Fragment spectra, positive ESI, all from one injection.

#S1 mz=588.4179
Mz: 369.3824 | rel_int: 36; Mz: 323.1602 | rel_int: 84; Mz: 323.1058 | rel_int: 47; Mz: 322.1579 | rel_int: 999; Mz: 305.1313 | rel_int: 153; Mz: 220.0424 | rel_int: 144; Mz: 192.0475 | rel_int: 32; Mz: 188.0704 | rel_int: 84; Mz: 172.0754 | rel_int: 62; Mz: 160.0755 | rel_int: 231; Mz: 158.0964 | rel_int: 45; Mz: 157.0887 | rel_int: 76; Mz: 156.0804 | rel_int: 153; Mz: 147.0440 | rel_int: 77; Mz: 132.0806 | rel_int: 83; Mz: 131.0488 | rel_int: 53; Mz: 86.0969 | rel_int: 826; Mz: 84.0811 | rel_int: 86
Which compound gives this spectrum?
Low-mass fragments fit 156.0804 C11H10N+, 132.0806 C9H10N+, 86.0969 C5H12N+, 84.0811 C5H10N+. Possible markers: 86.0969 (leucine or isoleucine immonium). Formula: undetermined. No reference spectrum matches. Observed at 15 s.

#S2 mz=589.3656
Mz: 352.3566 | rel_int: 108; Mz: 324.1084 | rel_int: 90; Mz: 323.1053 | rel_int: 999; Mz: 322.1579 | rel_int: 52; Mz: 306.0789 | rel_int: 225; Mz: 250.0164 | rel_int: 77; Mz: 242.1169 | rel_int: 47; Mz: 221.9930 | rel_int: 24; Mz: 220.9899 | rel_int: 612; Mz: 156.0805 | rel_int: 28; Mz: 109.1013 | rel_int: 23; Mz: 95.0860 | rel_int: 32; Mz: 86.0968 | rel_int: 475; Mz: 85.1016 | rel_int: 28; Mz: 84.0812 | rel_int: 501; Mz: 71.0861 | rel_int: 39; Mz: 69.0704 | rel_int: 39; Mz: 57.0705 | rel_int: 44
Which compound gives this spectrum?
Ion C33H53N2O5S+, likely [M+H]+ of C33H52N2O5S; structure open. Observed at 45 s.
Annotated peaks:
m/z 352.3566 C23H46NO+
m/z 322.1579 C24H20N+
m/z 306.0789 C15H16NO4S+
m/z 250.0164 C11H8NO4S+
m/z 242.1169 C15H16NO2+
m/z 86.0968 C5H12N+
m/z 84.0812 C5H10N+
m/z 57.0705 C4H9+

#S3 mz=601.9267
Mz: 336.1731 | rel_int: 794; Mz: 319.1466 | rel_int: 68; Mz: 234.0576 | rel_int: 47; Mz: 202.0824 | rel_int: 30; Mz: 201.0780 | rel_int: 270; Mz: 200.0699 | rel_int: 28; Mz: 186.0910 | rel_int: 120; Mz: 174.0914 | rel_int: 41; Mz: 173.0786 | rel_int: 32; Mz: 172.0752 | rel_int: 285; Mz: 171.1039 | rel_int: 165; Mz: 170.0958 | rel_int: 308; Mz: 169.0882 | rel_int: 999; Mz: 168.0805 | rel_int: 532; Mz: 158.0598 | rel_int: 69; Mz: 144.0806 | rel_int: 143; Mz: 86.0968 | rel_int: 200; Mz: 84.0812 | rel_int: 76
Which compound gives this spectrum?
Low-mass fragments fit 144.0806 C10H10N+, 86.0968 C5H12N+, 84.0812 C5H10N+. Formula: undetermined. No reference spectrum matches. Observed at 45 s.

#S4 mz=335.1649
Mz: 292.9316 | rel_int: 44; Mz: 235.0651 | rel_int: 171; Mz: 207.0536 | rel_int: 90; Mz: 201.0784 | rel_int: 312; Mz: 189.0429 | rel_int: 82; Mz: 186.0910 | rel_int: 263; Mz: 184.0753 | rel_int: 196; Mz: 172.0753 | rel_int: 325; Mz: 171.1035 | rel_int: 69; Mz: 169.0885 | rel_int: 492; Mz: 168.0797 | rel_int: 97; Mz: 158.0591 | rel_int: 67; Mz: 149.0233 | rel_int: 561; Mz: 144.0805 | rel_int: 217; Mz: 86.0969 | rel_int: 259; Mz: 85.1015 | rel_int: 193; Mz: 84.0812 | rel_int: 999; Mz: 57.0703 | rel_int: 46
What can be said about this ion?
Low-mass fragments fit 144.0805 C10H10N+, 86.0969 C5H12N+, 85.1015 C6H13+, 84.0812 C5H10N+. Possible markers: 84.0812 (lysine or pipecolate immonium). Formula: undetermined. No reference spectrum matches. Observed at 169 s.

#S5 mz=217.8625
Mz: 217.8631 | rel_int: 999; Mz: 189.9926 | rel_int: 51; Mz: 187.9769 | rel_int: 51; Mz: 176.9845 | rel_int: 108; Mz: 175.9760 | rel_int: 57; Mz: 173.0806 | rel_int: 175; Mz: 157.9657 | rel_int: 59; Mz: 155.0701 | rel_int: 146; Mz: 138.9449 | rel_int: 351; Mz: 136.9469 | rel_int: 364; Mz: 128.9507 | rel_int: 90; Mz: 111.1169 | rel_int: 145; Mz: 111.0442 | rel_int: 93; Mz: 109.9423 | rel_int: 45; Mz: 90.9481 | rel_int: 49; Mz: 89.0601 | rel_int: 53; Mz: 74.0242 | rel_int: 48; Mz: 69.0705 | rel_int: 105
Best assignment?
Formula: undetermined. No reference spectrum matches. Observed at 260 s.

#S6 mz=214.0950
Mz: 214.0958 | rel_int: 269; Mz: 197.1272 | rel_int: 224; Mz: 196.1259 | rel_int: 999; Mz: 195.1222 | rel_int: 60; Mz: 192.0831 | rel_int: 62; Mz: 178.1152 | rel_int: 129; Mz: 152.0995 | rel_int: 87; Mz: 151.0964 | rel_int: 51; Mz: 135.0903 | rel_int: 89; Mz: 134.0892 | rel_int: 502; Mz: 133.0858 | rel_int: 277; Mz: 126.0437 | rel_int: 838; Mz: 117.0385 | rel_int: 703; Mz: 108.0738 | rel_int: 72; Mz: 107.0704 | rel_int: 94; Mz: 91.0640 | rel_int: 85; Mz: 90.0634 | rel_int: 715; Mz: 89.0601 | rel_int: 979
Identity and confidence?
Low-mass fragments fit 107.0704 C4H11O3+, 89.0601 C4H9O2+. Possible markers: 89.0601 (polyethylene glycol unit). Formula: undetermined. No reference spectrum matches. Observed at 284 s.

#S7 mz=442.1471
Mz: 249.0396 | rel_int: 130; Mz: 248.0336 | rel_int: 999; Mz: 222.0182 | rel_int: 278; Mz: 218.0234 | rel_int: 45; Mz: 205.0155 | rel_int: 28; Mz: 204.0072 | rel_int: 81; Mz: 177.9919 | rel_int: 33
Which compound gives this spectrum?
Candidate ion formulas, none certain: C23H24NO8+ 0.65; C15H28N3O10S+ 0.09. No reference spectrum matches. Observed at 291 s.

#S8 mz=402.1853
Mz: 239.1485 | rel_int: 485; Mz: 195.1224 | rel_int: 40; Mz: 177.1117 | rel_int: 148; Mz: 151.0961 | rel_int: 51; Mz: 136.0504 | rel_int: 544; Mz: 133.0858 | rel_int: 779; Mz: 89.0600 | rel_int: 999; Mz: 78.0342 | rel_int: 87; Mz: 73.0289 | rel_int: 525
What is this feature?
Low-mass fragments fit 89.0600 C4H9O2+, 78.0342 C5H4N+, 73.0289 C3H5O2+. Possible markers: 89.0600 (polyethylene glycol unit). Candidate ion formulas, none certain: C17H28N3O8+ 0.35. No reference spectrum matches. Observed at 373 s.

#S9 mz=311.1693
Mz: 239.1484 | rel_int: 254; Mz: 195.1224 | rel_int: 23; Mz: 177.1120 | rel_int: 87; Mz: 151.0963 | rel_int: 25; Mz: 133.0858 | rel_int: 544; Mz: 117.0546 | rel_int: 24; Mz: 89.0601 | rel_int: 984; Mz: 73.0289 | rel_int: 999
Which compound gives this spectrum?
Likely O=COCCOCCOCCOCCOCCOCCO (C13H26O8, [M+H]+). Class: Carboxylic acids and derivatives. Observed at 456 s.
Annotated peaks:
m/z 239.1484 C10H23O6+ loss of C3H4O2
m/z 177.1120 C8H17O4+ (piece *CCOCCOCCOCCO)
m/z 133.0858 C6H13O3+ (piece *CCOCCOCCO)
m/z 89.0601 C4H9O2+ (piece *CCOCCO)
m/z 73.0289 C3H5O2+
Chance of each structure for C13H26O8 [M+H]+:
71% O=COCCOCCOCCOCCOCCOCCO
3% O=C(O)CCOCCOCCOCCOCCOCCO
26% none of these

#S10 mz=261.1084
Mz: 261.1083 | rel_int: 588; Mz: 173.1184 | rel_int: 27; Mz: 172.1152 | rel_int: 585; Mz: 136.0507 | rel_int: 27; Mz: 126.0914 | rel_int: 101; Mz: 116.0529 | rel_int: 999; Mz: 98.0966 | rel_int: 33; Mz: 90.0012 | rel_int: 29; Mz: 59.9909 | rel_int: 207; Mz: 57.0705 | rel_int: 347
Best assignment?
Candidate ion formulas, none certain: C11H21N2OS2+ 0.66. The first would be C11H20N2OS2 as [M+H]+. If C11H21N2OS2+: fragments: 172.1152 C9H18NS+, 126.0914 C7H12NO+, 116.0529 C5H10NS+, 59.9909 CH2NS+, 57.0705 C4H9+. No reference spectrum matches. Observed at 460 s.

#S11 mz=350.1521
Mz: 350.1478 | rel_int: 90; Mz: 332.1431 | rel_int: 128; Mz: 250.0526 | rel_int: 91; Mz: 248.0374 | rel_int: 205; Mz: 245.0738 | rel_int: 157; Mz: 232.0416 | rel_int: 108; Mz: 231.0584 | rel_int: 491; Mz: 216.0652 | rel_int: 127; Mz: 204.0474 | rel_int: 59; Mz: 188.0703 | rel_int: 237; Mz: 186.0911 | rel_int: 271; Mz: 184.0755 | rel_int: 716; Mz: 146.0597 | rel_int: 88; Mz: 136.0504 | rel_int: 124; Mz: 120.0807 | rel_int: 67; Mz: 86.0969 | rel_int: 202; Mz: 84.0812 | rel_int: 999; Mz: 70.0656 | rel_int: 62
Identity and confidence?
Losses from the precursor: H2O to 332.1431. Candidate ion formulas, none certain: C17H24N3O3S+ 0.76. The first would be C17H23N3O3S as [M+H]+. If C17H24N3O3S+: main product ions: 332.1431 C17H22N3O2S+, 250.0526 C12H12NO3S+, 248.0374 C12H10NO3S+, 245.0738 C13H13N2OS+, 232.0416 C12H10NO2S+, 231.0584 C12H11N2OS+, 216.0652 C12H10NO3+, 204.0474 C11H10NOS+, 188.0703 C11H10NO2+, 186.0911 C12H12NO+, 146.0597 C9H8NO+, 136.0504 C6H6N3O+, 120.0807 C8H10N+, 86.0969 C5H12N+, 84.0812 C5H10N+, 70.0656 C4H8N+. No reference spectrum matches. Observed at 489 s.

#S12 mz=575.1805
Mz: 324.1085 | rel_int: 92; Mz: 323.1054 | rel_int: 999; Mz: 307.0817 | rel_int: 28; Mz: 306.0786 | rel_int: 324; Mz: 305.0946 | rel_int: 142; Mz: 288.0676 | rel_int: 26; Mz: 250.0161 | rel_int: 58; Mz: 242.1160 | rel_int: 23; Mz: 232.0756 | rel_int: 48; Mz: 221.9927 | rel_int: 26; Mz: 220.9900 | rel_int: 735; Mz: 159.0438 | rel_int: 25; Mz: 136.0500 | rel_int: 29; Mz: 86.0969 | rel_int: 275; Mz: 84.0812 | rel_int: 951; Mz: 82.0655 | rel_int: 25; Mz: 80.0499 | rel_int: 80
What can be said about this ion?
Low-mass fragments fit 86.0969 C5H12N+, 84.0812 C5H10N+, 80.0499 C5H6N+. Possible markers: 86.0969 (leucine or isoleucine immonium), 84.0812 (lysine or pipecolate immonium). Formula: undetermined. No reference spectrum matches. Observed at 582 s.

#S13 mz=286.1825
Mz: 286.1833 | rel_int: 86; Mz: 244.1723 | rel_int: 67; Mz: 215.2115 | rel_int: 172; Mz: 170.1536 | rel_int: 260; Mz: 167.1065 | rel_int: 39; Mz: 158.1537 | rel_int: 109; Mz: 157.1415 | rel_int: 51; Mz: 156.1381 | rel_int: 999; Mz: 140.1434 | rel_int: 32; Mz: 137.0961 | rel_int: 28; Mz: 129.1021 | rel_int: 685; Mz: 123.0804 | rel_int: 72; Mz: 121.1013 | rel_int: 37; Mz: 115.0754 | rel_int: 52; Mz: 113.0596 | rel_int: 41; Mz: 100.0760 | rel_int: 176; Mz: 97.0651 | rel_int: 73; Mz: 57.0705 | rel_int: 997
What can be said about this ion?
Low-mass fragments fit 100.0760 C5H10NO+, 97.0651 C6H9O+, 57.0705 C4H9+. Formula: undetermined. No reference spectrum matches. Observed at 701 s.

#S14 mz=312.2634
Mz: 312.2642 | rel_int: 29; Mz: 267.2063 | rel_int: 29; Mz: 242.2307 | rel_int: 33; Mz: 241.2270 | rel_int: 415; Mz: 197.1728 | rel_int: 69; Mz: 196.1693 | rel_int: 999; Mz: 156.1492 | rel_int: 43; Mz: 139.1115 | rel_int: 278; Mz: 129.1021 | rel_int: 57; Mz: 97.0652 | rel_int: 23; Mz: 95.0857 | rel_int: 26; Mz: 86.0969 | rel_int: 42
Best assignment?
Candidate ion formulas, none certain: C17H34N3O2+ 0.35. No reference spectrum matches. Observed at 701 s.

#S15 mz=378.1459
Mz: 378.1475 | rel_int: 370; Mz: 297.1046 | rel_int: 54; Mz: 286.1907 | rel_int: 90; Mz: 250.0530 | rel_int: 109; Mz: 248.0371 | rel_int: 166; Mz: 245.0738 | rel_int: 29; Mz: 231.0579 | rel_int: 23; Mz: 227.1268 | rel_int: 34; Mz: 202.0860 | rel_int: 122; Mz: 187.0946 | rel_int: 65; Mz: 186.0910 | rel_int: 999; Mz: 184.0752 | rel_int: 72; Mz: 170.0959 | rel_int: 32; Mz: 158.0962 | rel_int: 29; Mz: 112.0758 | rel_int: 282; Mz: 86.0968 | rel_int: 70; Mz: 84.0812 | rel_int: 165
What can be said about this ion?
Ion formula probably C18H24N3O4S+. Observed at 716 s.
Annotated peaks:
m/z 378.1475 C18H24N3O4S+ precursor
m/z 297.1046 C17H17N2OS+ loss of CH7NO3
m/z 286.1907 C17H24N3O+ loss of CO3S
m/z 250.0530 C12H12NO3S+
m/z 248.0371 C12H10NO3S+
m/z 202.0860 C12H12NO2+
m/z 186.0910 C12H12NO+
m/z 112.0758 C6H10NO+
m/z 86.0968 C5H12N+
m/z 84.0812 C5H10N+

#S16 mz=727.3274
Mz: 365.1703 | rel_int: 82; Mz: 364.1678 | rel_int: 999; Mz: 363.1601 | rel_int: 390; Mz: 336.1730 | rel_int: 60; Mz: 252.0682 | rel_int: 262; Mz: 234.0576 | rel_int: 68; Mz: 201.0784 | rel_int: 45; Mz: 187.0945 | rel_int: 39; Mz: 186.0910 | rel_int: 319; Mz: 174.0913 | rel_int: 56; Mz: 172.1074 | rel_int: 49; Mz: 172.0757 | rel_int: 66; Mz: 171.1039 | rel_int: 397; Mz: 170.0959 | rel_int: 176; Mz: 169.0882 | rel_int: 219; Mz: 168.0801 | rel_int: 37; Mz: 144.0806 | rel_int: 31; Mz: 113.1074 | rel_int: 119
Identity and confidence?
Ion formula probably C36H51N6O6S2+. Observed at 717 s.
Annotated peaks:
m/z 252.0682 C12H14NO3S+
m/z 234.0576 C12H12NO2S+
m/z 186.0910 C12H12NO+
m/z 174.0913 C11H12NO+
m/z 172.0757 C11H10NO+
m/z 171.1039 C12H13N+•
m/z 170.0959 C12H12N+
m/z 169.0882 C12H11N+•
m/z 113.1074 C6H13N2+

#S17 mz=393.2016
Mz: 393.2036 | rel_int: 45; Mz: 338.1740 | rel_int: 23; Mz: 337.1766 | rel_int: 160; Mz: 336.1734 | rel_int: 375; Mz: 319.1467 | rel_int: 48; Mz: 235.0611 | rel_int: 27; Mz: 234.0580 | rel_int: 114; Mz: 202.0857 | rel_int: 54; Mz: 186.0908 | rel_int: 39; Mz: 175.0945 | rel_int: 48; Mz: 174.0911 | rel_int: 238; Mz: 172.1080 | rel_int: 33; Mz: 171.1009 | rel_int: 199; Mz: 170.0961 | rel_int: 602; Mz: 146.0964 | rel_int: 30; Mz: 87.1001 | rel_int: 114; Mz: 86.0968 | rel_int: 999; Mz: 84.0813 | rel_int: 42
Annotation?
Low-mass fragments fit 170.0961 C12H12N+, 86.0968 C5H12N+. Formula: undetermined. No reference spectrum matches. Observed at 826 s.

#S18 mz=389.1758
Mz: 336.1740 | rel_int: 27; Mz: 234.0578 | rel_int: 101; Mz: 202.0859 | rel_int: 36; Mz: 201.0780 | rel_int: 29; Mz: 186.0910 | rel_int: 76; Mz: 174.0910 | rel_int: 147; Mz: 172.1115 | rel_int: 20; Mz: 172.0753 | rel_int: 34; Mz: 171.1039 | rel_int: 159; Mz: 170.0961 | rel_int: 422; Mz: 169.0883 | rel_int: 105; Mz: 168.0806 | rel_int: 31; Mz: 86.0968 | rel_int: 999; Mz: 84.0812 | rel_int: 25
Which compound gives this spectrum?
Low-mass fragments fit 170.0961 C12H12N+, 86.0968 C5H12N+. Formula: undetermined. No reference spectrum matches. Observed at 830 s.

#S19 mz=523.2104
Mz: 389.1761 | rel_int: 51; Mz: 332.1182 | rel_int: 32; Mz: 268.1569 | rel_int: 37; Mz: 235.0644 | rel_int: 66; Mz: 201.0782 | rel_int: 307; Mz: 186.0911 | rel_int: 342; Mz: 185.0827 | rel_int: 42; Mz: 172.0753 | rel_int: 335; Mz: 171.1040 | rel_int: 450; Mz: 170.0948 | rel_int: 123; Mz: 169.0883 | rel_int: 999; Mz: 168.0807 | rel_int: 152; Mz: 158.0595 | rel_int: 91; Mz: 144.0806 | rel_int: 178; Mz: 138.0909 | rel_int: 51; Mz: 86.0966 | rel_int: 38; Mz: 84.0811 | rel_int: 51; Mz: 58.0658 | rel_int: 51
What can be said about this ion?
Low-mass fragments fit 144.0806 C10H10N+, 84.0811 C5H10N+, 58.0658 C3H8N+. Candidate ion formulas, none certain: C21H35N2O13+ 0.22. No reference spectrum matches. Observed at 842 s.

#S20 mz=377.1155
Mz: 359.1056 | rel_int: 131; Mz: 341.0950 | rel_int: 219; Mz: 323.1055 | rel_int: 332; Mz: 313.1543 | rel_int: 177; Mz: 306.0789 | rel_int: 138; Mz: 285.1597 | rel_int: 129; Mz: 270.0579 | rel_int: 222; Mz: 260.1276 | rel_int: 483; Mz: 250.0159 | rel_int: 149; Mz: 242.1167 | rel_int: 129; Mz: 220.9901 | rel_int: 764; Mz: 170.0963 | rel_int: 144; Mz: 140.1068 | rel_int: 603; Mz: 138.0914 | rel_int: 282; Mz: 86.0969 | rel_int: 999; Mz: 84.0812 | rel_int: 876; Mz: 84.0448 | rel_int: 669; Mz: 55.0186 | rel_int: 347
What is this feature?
Losses from the precursor: H2O to 359.1056, 2 H2O to 341.0950. Candidate ion formulas, none certain: C18H21N2O5S+ 0.72. The first would be C18H20N2O5S as [M+H]+. If C18H21N2O5S+: assigned ions: 359.1056 C18H19N2O4S+, 341.0950 C18H17N2O3S+, 323.1055 C15H19N2O4S+, 313.1543 C18H21N2O3+, 306.0789 C15H16NO4S+, 285.1597 C17H21N2O2+, 270.0579 C15H12NO2S+, 260.1276 C15H18NO3+, 250.0159 C11H8NO4S+, 242.1167 C15H16NO2+, 170.0963 C12H12N+, 140.1068 C8H14NO+, 138.0914 C8H12NO+, 86.0969 C5H12N+, 84.0812 C5H10N+, 84.0448 C4H6NO+, 55.0186 C3H3O+. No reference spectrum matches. Observed at 846 s.

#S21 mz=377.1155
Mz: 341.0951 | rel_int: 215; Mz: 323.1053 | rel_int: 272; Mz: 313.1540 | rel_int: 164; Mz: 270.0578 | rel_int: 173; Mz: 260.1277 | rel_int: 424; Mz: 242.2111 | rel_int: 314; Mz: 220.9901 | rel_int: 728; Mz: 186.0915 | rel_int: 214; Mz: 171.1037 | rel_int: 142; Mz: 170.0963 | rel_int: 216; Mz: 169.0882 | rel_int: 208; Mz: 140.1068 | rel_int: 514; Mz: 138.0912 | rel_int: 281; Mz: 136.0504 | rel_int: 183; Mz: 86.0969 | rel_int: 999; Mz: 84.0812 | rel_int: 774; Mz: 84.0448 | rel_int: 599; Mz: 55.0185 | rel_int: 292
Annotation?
Losses from the precursor: 2 H2O to 341.0951. Candidate ion formulas, none certain: C18H21N2O5S+ 0.76. The first would be C18H20N2O5S as [M+H]+. If C18H21N2O5S+: fragments: 341.0951 C18H17N2O3S+, 323.1053 C15H19N2O4S+, 313.1540 C18H21N2O3+, 270.0578 C15H12NO2S+, 260.1277 C15H18NO3+, 186.0915 C12H12NO+, 170.0963 C12H12N+, 140.1068 C8H14NO+, 138.0912 C8H12NO+, 86.0969 C5H12N+, 84.0812 C5H10N+, 84.0448 C4H6NO+, 55.0185 C3H3O+. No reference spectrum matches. Observed at 872 s.

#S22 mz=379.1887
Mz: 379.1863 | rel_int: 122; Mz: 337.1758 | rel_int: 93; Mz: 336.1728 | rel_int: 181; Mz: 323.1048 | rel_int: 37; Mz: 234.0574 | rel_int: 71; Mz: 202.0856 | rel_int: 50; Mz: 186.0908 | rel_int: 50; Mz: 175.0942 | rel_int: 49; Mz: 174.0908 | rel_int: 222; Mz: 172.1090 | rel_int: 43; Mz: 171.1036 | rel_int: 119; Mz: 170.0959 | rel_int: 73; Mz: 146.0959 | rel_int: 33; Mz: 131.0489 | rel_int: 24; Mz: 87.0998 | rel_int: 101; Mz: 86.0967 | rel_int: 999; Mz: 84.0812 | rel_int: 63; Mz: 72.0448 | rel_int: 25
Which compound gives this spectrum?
Ion formula probably C19H28N3O3S+. The selected precursor is its M+1 isotope peak. Observed at 884 s.

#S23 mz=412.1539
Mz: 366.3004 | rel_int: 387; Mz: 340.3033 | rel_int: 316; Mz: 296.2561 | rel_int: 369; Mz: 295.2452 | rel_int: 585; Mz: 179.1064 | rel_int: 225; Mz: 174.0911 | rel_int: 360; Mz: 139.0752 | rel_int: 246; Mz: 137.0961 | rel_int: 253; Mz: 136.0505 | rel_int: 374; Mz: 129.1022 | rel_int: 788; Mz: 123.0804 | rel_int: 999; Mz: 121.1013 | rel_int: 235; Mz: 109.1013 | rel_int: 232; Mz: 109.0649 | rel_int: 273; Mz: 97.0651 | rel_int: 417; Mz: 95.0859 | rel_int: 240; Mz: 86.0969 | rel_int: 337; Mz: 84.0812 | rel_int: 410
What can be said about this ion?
Low-mass fragments fit 121.1013 C9H13+, 109.1013 C8H13+, 97.0651 C6H9O+, 95.0859 C7H11+, 86.0969 C5H12N+, 84.0812 C5H10N+. Possible markers: 86.0969 (leucine or isoleucine immonium), 84.0812 (lysine or pipecolate immonium). Formula: undetermined. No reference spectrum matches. Observed at 884 s.

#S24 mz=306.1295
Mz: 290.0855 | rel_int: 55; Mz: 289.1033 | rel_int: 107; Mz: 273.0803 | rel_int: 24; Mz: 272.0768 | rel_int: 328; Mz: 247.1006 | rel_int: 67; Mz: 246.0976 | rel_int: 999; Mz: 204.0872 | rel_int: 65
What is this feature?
Losses from the precursor: NH3 to 289.1033. Candidate ion formulas, none certain: C12H24N3O2S2+ 0.25. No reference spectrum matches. Observed at 885 s.

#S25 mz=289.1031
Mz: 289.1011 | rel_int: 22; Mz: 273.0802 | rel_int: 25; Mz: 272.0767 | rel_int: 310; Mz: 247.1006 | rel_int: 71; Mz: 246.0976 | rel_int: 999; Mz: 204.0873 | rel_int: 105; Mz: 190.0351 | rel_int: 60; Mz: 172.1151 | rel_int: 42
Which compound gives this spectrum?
Losses from the precursor: NH3 to 272.0767, HNCO to 246.0976. Candidate ion formulas, none certain: C12H21N2O2S2+ 0.49; C11H17N2O7+ 0.27. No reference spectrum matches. Observed at 894 s.

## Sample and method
Source given for the study: environmental samples
Material: fracking fluid
Method: carboxylic derivatization
Data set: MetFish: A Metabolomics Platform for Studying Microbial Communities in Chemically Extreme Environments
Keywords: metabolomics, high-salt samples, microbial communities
